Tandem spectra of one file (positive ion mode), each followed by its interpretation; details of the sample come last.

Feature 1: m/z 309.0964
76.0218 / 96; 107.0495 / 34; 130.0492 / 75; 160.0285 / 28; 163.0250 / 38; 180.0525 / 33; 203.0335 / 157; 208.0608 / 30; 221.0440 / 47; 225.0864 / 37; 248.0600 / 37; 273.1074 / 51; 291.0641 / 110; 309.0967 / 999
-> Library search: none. No confident formula. Low-mass fragments fit 130.0492 C5H8NO3+, 107.0495 C7H7O+. Elutes at 0.6 min.

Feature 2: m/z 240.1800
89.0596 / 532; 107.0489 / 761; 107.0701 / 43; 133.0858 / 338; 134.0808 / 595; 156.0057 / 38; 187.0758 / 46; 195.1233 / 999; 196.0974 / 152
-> [M+NH4]+ of C10H22O5; best candidate, uncertain: 3,6,9,12-Tetraoxatetradecan-1-ol, CCOCCOCCOCCOCCO. Likely class: Organooxygen compounds. This scan alone may not settle the call. Elutes at 0.6 min.
Candidates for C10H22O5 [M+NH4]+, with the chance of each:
- 3,6,9,12-Tetraoxatetradecan-1-ol, CCOCCOCCOCCOCCO 0.66
- something else 0.34
Annotated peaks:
- m/z 89.0596 C4H9O2+ (loss of C6H17NO3)
- m/z 107.0489 C7H7O+ (loss of C3H19NO4)
- m/z 107.0701 C4H11O3+ (loss of C6H15NO2)
- m/z 195.1233 C8H19O5+ (loss of C2H7N)

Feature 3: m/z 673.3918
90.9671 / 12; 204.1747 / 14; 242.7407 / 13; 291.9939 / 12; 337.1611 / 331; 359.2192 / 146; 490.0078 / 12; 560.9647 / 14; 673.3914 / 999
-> Tentative composition C36H58NaO10+. Likely class: Steroids and steroid derivatives. Elutes at 3.0 min.
Annotated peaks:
- m/z 337.1611 C16H26NaO6+
- m/z 359.2192 C20H32NaO4+
- m/z 673.3914 precursor

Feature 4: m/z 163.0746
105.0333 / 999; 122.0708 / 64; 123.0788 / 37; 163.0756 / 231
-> Tentative composition C10H11O2+. Elutes at 5.3 min.
Candidates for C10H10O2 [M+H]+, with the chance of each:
- Allyl benzoate, C=CCOC(=O)c1ccccc1 0.26
- something else 0.74
Annotated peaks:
- m/z 105.0333 C7H5O+ (loss of C3H6O)
- m/z 163.0756 precursor

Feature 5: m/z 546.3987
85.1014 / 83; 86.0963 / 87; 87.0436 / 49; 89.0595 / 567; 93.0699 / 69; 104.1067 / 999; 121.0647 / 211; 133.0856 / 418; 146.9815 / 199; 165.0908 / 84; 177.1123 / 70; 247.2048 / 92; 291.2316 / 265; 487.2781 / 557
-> Tentative composition C29H56NO8+. This scan alone may not settle the call. Elutes at 5.4 min.
Annotated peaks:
- m/z 85.1014 C6H13+
- m/z 87.0436 C4H7O2+
- m/z 93.0699 C7H9+
- m/z 121.0647 C8H9O+
- m/z 165.0908 C10H13O2+
- m/z 247.2048 C17H27O+
- m/z 291.2316 C19H31O2+

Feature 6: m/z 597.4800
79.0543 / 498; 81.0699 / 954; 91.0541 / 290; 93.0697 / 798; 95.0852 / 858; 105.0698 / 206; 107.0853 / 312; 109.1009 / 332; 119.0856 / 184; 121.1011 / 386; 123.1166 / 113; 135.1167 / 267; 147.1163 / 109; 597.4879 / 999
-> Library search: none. No confident formula. Low-mass fragments fit 147.1163 C11H15+, 135.1167 C10H15+, 123.1166 C9H15+, 121.1011 C9H13+, 119.0856 C9H11+, 109.1009 C8H13+, 107.0853 C8H11+, 105.0698 C8H9+, 95.0852 C7H11+, 93.0697 C7H9+, 91.0541 C7H7+, 81.0699 C6H9+, 79.0543 C6H7+. Possible markers: 91.0541 (benzyl or tropylium). Elutes at 5.6 min.

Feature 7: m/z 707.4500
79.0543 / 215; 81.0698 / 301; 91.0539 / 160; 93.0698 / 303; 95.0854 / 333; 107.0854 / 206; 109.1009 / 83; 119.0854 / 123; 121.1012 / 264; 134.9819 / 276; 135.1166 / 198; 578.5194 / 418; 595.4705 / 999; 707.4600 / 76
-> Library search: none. No confident formula. Low-mass fragments fit 135.1166 C10H15+, 121.1012 C9H13+, 119.0854 C9H11+, 109.1009 C8H13+, 107.0854 C8H11+, 95.0854 C7H11+, 93.0698 C7H9+, 91.0539 C7H7+, 81.0698 C6H9+, 79.0543 C6H7+. Possible markers: 91.0539 (benzyl or tropylium). Elutes at 6.4 min.

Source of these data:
Source: Cucumis melo
Acquired on: Q Exactive
Preparation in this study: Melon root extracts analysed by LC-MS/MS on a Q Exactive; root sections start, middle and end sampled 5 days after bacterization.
Treatment: Bacillus velezensis FZB42
Time: 5 days
Genotype: FZB42 bmyA fen double mutant
Material: root, middle section
Study: bacterized roots
MassIVE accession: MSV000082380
